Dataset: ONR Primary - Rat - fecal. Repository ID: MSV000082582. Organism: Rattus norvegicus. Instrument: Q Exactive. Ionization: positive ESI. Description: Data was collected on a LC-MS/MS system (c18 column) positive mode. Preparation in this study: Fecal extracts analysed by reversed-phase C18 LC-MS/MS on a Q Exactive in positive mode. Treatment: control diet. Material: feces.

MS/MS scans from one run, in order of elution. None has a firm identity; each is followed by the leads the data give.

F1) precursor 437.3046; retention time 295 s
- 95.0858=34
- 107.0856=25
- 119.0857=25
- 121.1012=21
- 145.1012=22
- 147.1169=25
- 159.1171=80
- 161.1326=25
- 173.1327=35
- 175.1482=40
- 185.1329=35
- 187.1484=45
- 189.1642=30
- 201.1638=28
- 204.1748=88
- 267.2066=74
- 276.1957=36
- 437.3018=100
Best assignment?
Ion formula probably C27H42NaO3+. This ion alone may not settle the call.
Peak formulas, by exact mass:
  437.3018 C27H42NaO3+ (precursor)
  201.1638 C15H21+
  189.1642 C14H21+
  187.1484 C14H19+
  185.1329 C14H17+
  175.1482 C13H19+
  173.1327 C13H17+
  161.1326 C12H17+
  159.1171 C12H15+
  147.1169 C11H15+
  145.1012 C11H13+
  121.1012 C9H13+
  119.0857 C9H11+
  107.0856 C8H11+
  95.0858 C7H11+

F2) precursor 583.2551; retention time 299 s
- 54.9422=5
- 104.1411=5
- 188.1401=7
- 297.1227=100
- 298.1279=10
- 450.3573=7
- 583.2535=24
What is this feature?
Ion formula probably C33H35N4O6+.
Peak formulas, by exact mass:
  583.2535 C33H35N4O6+ (precursor)
  297.1227 C17H17N2O3+
  188.1401 C8H18N3O2+

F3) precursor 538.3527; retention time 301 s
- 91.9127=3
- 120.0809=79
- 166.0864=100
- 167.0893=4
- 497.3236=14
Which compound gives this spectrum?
Tentatively 7-oxophenylalaninolithocholic acid, CC(CCC(=O)NC(Cc1ccccc1)C(=O)O)C1CCC2C3C(=O)CC4CC(O)CCC4(C)C3CCC12C or a related isomer (C33H47NO5, [M+H]+). Likely class: Steroids and steroid derivatives.
Structure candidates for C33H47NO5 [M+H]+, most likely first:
  7-oxophenylalaninolithocholic acid, CC(CCC(=O)NC(Cc1ccccc1)C(=O)O)C1CCC2C3C(=O)CC4CC(O)CCC4(C)C3CCC12C (10%)
  something else (90%)
Peak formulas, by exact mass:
  166.0864 C9H12NO2+
  120.0809 C8H10N+

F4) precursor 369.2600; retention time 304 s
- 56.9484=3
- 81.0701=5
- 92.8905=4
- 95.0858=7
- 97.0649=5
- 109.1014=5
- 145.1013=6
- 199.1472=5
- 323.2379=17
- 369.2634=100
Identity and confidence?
Fragments with one fitting formula: 145.1013 C11H13+, 109.1014 C8H13+, 97.0649 C6H9O+, 95.0858 C7H11+, 81.0701 C6H9+.

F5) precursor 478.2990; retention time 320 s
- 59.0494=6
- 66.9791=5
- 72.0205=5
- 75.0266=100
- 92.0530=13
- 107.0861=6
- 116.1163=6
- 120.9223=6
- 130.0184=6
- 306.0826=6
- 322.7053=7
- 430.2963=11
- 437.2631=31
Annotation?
Neutral losses: CH4S to 430.2963. Fragments with one fitting formula: 107.0861 C8H11+, 59.0494 C3H7O+.

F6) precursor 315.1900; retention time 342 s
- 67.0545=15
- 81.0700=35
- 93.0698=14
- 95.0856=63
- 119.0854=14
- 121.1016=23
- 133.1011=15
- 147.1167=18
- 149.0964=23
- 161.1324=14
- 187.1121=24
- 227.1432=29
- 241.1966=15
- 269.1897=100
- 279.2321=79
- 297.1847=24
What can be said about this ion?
Fragments with one fitting formula: 161.1324 C12H17+, 149.0964 C10H13O+, 147.1167 C11H15+, 133.1011 C10H13+, 121.1016 C9H13+, 119.0854 C9H11+, 95.0856 C7H11+, 93.0698 C7H9+, 81.0700 C6H9+, 67.0545 C5H7+.

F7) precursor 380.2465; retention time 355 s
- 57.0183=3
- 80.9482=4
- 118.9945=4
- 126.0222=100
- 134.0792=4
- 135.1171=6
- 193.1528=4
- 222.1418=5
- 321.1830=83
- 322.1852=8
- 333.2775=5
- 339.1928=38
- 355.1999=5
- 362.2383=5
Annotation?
Ion formula probably C18H38NO5S+. Much of the strong signal is not assigned to this ion.

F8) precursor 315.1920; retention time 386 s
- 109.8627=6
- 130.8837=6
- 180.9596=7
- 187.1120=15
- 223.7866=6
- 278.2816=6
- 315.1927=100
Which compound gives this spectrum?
Ion formula probably C18H28NaO3+. This ion alone may not settle the call.
